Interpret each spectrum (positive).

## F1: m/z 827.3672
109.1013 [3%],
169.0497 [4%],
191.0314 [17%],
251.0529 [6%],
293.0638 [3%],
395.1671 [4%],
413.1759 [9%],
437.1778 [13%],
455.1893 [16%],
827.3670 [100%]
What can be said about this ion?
Likely formula C38H60O18 ([M+Na]+, ion C38H60NaO18+). Confidence 0.86. Retention time: 8.5 min.
Peak assignments: 109.1013 = C8H13+ | 169.0497 = C8H9O4+ | 191.0314 = C8H8NaO4+ | 251.0529 = C10H12NaO6+ | 293.0638 = C12H14NaO7+ | 395.1671 = C18H28NaO8+ | 413.1759 = C27H25O4+ | 437.1778 = C20H30NaO9+ | 455.1893 = C20H32NaO10+ | 827.3670 = C38H60NaO18+ precursor

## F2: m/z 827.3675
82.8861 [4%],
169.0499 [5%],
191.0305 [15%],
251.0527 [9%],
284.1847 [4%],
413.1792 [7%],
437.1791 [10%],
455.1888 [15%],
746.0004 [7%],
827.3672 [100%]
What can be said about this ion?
Likely formula C38H60O18 ([M+Na]+, ion C38H60NaO18+). Confidence 0.82. Retention time: 8.6 min.
Peak assignments: 169.0499 = C8H9O4+ | 251.0527 = C10H12NaO6+ | 413.1792 = C18H30NaO9+ | 437.1791 = C20H30NaO9+ | 455.1888 = C20H32NaO10+ | 827.3672 = C38H60NaO18+ precursor

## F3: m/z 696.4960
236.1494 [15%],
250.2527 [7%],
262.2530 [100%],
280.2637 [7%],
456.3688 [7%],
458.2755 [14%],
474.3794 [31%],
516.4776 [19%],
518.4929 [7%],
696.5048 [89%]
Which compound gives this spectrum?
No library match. Candidate ion formulas, none certain: C39H71NO7P+ 0.84. Top candidate: [M+H]+ of C39H70NO7P. Under C39H71NO7P+: fragments: 518.4929 C34H64NO2+, 516.4776 C34H62NO2+, 280.2637 C18H34NO+, 262.2530 C18H32N+, 250.2527 C17H32N+. Retention time: 8.2 min.

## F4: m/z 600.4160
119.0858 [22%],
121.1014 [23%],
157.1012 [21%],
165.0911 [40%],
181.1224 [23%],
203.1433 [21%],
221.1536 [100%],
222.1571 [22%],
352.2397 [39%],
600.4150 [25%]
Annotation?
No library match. No confident formula. By mass alone: 157.1012 C12H13+, 121.1014 C9H13+, 119.0858 C9H11+. Retention time: 8.3 min.

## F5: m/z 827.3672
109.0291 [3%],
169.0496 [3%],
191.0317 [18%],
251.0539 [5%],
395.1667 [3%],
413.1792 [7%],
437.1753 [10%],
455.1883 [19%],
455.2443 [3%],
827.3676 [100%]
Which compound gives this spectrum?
Likely formula C38H60O18 ([M+Na]+, ion C38H60NaO18+). Confidence 0.84. Retention time: 8.6 min.
Peak assignments: 109.0291 = C6H5O2+ | 169.0496 = C8H9O4+ | 191.0317 = C8H8NaO4+ | 395.1667 = C18H28NaO8+ | 413.1792 = C18H30NaO9+ | 437.1753 = C29H25O4+ | 455.1883 = C20H32NaO10+ | 455.2443 = C27H35O6+ | 827.3676 = C38H60NaO18+ precursor

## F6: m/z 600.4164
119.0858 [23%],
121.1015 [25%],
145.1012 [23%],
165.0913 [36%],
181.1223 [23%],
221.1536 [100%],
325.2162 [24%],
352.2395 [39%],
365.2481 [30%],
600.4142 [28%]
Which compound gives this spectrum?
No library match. No confident formula. By mass alone: 165.0913 C10H13O2+, 145.1012 C11H13+, 121.1015 C9H13+, 119.0858 C9H11+. Retention time: 8.3 min.

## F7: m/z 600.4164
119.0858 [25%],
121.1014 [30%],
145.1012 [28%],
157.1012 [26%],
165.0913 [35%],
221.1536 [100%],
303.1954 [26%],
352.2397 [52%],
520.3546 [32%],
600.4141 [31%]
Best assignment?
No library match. No confident formula. By mass alone: 165.0913 C10H13O2+, 157.1012 C12H13+, 145.1012 C11H13+, 121.1014 C9H13+, 119.0858 C9H11+. Retention time: 8.4 min.

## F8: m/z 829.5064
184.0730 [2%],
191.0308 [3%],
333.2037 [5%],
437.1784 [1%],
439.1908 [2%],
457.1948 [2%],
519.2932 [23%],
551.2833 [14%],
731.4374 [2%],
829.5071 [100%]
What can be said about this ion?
Ion formula probably C42H73N2O14+. This ion alone may not settle the call. Confidence 0.52. Retention time: 8.4 min.
Peak assignments: 191.0308 = C5H7N2O6+ | 439.1908 = C29H27O4+ | 519.2932 = C24H43N2O10+ | 551.2833 = C24H43N2O12+ | 731.4374 = C41H63O11+ | 829.5071 = C42H73N2O14+ precursor

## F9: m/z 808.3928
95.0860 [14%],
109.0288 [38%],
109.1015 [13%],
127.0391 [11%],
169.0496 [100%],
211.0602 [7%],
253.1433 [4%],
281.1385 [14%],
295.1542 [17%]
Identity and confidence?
Likely formula C37H58O18 ([M+NH4]+, ion C37H62NO18+). Confidence 0.73. Retention time: 8.3 min.
Peak assignments: 95.0860 = C7H11+ | 109.0288 = C6H5O2+ | 109.1015 = C8H13+ | 127.0391 = C6H7O3+ | 169.0496 = C8H9O4+ | 211.0602 = C10H11O5+ | 253.1433 = C14H21O4+ | 281.1385 = C15H21O5+ | 295.1542 = C16H23O5+

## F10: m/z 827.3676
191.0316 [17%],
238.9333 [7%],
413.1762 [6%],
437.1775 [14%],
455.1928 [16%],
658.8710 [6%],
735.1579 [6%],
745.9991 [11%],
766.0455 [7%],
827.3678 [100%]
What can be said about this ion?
Ion formula probably C38H60NaO18+. Retention time: 8.6 min.

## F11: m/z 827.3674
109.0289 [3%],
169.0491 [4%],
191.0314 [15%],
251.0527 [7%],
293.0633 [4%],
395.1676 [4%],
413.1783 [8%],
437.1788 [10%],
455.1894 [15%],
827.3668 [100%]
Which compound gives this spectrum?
Likely formula C38H60O18 ([M+Na]+, ion C38H60NaO18+). Confidence 0.87. Retention time: 8.5 min.
Peak assignments: 109.0289 = C6H5O2+ | 169.0491 = C8H9O4+ | 191.0314 = C8H8NaO4+ | 251.0527 = C10H12NaO6+ | 293.0633 = C12H14NaO7+ | 395.1676 = C18H28NaO8+ | 413.1783 = C18H30NaO9+ | 437.1788 = C20H30NaO9+ | 455.1894 = C20H32NaO10+ | 827.3668 = C38H60NaO18+ precursor

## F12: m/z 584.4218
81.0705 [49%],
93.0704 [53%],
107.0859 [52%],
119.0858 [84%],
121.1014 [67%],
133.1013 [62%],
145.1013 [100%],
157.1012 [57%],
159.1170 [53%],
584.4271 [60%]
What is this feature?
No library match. No confident formula. By mass alone: 159.1170 C12H15+, 157.1012 C12H13+, 145.1013 C11H13+, 133.1013 C10H13+, 121.1014 C9H13+, 119.0858 C9H11+, 107.0859 C8H11+, 93.0704 C7H9+, 81.0705 C6H9+. Retention time: 8.3 min.

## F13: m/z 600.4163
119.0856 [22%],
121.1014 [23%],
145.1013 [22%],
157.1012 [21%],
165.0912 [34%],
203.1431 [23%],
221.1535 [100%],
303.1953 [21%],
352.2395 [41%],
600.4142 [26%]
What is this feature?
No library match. No confident formula. By mass alone: 157.1012 C12H13+, 145.1013 C11H13+, 121.1014 C9H13+, 119.0856 C9H11+. Retention time: 8.3 min.

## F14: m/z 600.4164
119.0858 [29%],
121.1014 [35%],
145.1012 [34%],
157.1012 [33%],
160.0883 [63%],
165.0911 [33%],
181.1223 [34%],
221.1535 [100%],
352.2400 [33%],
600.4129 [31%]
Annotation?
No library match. No confident formula. By mass alone: 157.1012 C12H13+, 145.1012 C11H13+, 121.1014 C9H13+, 119.0858 C9H11+. Retention time: 8.2 min.

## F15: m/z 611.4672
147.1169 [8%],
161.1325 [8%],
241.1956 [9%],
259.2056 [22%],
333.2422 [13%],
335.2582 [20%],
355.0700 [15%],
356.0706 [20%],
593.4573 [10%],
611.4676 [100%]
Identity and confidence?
Ion formula probably C39H63O5+. Retention time: 8.2 min.
Peak assignments: 147.1169 = C11H15+ | 161.1325 = C12H17+ | 241.1956 = C18H25+ | 259.2056 = C18H27O+ | 333.2422 = C21H33O3+ | 335.2582 = C21H35O3+ | 593.4573 = C39H61O4+ | 611.4676 = C39H63O5+ precursor

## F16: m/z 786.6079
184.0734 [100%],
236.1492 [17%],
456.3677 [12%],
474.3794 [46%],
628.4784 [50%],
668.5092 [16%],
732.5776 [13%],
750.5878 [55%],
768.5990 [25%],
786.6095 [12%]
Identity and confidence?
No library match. No confident formula. Precursor loses H2O to 768.5990, 2 H2O to 750.5878, 3 H2O to 732.5776. Retention time: 8.2 min.

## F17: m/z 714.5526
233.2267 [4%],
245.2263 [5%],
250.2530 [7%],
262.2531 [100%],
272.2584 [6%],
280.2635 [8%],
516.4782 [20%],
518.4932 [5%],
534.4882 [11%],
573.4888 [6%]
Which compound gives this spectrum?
A weak lead: HexCer 34:2;O3, C40H75NO9, [M+H]+. Confidence 0.63. Retention time: 8.2 min.
Peak assignments: 233.2267 = C17H29+ | 245.2263 = C18H29+ | 250.2530 = C17H32N+ | 262.2531 = C18H32N+ | 272.2584 = C16H34NO2+ | 280.2635 = C18H34NO+ | 516.4782 = C34H62NO2+ | 518.4932 = C34H64NO2+ | 534.4882 = C34H64NO3+ | 573.4888 = C37H65O4+

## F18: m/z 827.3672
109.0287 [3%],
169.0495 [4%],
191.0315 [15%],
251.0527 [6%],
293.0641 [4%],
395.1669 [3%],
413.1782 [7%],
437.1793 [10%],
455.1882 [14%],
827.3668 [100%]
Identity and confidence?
Likely formula C38H60O18 ([M+Na]+, ion C38H60NaO18+). Confidence 0.87. Retention time: 8.5 min.
Peak assignments: 109.0287 = C6H5O2+ | 169.0495 = C8H9O4+ | 191.0315 = C8H8NaO4+ | 251.0527 = C10H12NaO6+ | 293.0641 = C12H14NaO7+ | 395.1669 = C18H28NaO8+ | 413.1782 = C18H30NaO9+ | 437.1793 = C20H30NaO9+ | 455.1882 = C20H32NaO10+ | 827.3668 = C38H60NaO18+ precursor

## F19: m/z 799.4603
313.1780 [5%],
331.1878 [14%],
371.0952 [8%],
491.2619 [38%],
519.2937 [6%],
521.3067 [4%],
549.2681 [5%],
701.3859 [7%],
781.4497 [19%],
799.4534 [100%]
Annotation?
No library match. No confident formula. Precursor loses H2O to 781.4497. Retention time: 8.3 min.

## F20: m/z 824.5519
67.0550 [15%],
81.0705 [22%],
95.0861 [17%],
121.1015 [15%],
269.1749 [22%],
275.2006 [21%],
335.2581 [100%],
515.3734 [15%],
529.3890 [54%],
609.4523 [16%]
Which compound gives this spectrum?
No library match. No confident formula. By mass alone: 121.1015 C9H13+, 95.0861 C7H11+, 81.0705 C6H9+. Retention time: 8.4 min.

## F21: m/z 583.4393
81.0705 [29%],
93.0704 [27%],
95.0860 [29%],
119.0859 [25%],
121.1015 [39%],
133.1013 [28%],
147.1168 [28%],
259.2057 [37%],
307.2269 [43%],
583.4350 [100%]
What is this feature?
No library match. Candidate ion formulas, none certain: C34H63O5S+ 0.25; C30H63O10+ 0.14. By mass alone: 147.1168 C11H15+, 133.1013 C10H13+, 121.1015 C9H13+, 119.0859 C9H11+, 95.0860 C7H11+, 93.0704 C7H9+, 81.0705 C6H9+. Retention time: 8.3 min.

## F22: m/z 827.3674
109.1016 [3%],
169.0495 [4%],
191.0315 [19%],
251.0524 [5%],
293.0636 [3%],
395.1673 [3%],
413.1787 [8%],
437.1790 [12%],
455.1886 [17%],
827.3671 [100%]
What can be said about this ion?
Likely formula C38H60O18 ([M+Na]+, ion C38H60NaO18+). Confidence 0.86. Retention time: 8.5 min.
Peak assignments: 109.1016 = C8H13+ | 169.0495 = C8H9O4+ | 191.0315 = C8H8NaO4+ | 251.0524 = C10H12NaO6+ | 293.0636 = C12H14NaO7+ | 395.1673 = C18H28NaO8+ | 413.1787 = C18H30NaO9+ | 437.1790 = C20H30NaO9+ | 455.1886 = C20H32NaO10+ | 827.3671 = C38H60NaO18+ precursor

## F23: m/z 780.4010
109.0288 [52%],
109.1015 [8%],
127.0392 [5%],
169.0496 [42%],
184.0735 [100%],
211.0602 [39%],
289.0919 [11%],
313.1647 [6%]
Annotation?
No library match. No confident formula. By mass alone: 109.1015 C8H13+, 109.0288 C6H5O2+. Retention time: 8.5 min.

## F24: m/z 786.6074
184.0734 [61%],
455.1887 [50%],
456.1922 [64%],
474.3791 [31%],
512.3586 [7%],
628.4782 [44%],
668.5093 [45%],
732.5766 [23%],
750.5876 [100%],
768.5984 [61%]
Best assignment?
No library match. No confident formula. Precursor loses H2O to 768.5984, 2 H2O to 750.5876, 3 H2O to 732.5766. Retention time: 8.2 min.

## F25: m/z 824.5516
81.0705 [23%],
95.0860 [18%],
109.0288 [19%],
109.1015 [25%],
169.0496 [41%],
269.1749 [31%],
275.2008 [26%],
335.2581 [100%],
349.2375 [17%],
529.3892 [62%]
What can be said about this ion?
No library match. No confident formula. By mass alone: 109.1015 C8H13+, 109.0288 C6H5O2+, 95.0860 C7H11+, 81.0705 C6H9+. Retention time: 8.4 min.

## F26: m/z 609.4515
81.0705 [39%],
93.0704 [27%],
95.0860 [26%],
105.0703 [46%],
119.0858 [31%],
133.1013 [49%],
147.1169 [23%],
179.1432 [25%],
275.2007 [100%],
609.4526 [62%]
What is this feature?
Ion formula probably C39H61O5+. Confidence 0.81. Retention time: 8.3 min.
Peak assignments: 81.0705 = C6H9+ | 93.0704 = C7H9+ | 95.0860 = C7H11+ | 105.0703 = C8H9+ | 119.0858 = C9H11+ | 133.1013 = C10H13+ | 147.1169 = C11H15+ | 179.1432 = C12H19O+ | 275.2007 = C18H27O2+ | 609.4526 = C39H61O5+ precursor

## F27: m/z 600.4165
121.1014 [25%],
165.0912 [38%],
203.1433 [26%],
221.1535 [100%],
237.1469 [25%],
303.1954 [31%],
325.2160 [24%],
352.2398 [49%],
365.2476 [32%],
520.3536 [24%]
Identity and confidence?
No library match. No confident formula. By mass alone: 121.1014 C9H13+. Retention time: 8.3 min.

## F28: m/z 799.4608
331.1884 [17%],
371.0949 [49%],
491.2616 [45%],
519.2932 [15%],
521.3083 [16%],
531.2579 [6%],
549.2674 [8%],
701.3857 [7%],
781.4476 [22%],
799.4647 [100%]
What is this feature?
Ion formula probably C43H68NaO12+. Confidence 0.52. Retention time: 8.3 min.
Peak assignments: 331.1884 = C18H28NaO4+ | 371.0949 = C14H20NaO10+ | 491.2616 = C25H40NaO8+ | 519.2932 = C27H44NaO8+ | 521.3083 = C27H46NaO8+ | 549.2674 = C27H42NaO10+ | 701.3857 = C37H58NaO11+ | 799.4647 = C43H68NaO12+ precursor

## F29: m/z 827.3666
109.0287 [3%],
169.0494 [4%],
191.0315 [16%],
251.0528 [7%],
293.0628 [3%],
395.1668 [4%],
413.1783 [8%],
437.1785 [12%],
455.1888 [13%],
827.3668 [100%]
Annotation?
Likely formula C38H60O18 ([M+Na]+, ion C38H60NaO18+). Confidence 0.87. Retention time: 8.4 min.
Peak assignments: 109.0287 = C6H5O2+ | 169.0494 = C8H9O4+ | 191.0315 = C8H8NaO4+ | 251.0528 = C10H12NaO6+ | 293.0628 = C12H14NaO7+ | 395.1668 = C18H28NaO8+ | 413.1783 = C18H30NaO9+ | 437.1785 = C20H30NaO9+ | 455.1888 = C20H32NaO10+ | 827.3668 = C38H60NaO18+ precursor

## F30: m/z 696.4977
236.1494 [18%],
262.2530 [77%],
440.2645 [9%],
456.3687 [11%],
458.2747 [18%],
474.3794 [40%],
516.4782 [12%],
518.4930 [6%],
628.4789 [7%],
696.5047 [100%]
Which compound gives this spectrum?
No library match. Candidate ion formulas, none certain: C39H71NO7P+ 0.22. Retention time: 8.2 min.

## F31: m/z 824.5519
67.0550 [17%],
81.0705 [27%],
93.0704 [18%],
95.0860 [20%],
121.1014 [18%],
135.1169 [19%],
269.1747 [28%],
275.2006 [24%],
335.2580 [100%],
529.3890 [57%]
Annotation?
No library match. No confident formula. By mass alone: 135.1169 C10H15+, 121.1014 C9H13+, 95.0860 C7H11+, 93.0704 C7H9+, 81.0705 C6H9+. Retention time: 8.4 min.

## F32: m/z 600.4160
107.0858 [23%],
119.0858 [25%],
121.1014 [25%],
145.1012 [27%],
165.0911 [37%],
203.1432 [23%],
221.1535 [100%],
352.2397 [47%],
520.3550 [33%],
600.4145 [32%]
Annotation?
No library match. No confident formula. By mass alone: 145.1012 C11H13+, 121.1014 C9H13+, 119.0858 C9H11+, 107.0858 C8H11+. Retention time: 8.4 min.

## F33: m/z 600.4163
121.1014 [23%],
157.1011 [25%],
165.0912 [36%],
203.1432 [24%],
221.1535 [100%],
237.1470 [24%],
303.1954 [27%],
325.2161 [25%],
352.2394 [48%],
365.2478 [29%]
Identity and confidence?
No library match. No confident formula. By mass alone: 157.1011 C12H13+, 121.1014 C9H13+. Retention time: 8.3 min.

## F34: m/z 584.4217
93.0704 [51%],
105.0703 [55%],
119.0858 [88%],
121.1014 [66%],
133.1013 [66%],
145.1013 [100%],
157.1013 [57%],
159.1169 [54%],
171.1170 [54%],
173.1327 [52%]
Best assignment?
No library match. No confident formula. By mass alone: 173.1327 C13H17+, 171.1170 C13H15+, 159.1169 C12H15+, 157.1013 C12H13+, 145.1013 C11H13+, 133.1013 C10H13+, 121.1014 C9H13+, 119.0858 C9H11+, 105.0703 C8H9+, 93.0704 C7H9+. Retention time: 8.3 min.

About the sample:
Source given for the study: Viridiplantae
Mass spectrometer: Orbitrap Fusion
Run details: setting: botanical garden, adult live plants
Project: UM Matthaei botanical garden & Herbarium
